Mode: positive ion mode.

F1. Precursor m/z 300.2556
90.0552 100 C3H8NO2+
97.1002 4
133.0911 8
161.1327 9 C12H17+ loss of C5H17NO3
175.0122 3
197.0927 6
211.1900 8
211.2316 1
212.2113 5
231.1344 8
232.9322 7
235.2419 9
248.9459 6
281.9095 5
282.2470 8
283.2558 12
292.0453 3
296.9937 3
298.2482 6
300.2526 19 C17H34NO3+ precursor
ID: C17H34NO3+; most likely C17H33NO3 as [M+H]+. No structure assigned. (p = 0.74). Retention time: 379 s.

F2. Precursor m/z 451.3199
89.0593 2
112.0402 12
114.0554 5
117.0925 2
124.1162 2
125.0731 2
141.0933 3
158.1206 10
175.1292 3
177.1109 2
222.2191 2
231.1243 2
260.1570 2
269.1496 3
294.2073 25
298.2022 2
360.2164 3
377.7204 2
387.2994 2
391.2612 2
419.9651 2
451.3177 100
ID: Low-mass fragments fit 112.0402 C5H6NO2+, 89.0593 C4H9O2+. Retention time: 366 s.

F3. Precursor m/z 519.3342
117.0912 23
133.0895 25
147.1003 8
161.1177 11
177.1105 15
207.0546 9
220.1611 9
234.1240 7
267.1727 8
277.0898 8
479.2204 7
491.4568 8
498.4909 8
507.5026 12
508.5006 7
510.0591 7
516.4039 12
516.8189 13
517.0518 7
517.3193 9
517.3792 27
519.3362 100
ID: No annotation. Retention time: 371 s.

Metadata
Sample origin: Homo sapiens
Instrument: maXis
Study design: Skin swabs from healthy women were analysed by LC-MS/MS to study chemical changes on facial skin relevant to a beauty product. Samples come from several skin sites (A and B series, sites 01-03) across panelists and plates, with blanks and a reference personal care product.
Clinical group: healthy
Material: facial skin swab
Method: C18 reverse phase, ESI positive, maXis
Extract: ethanol-water 1:1
Data set: Shiseido skin samples
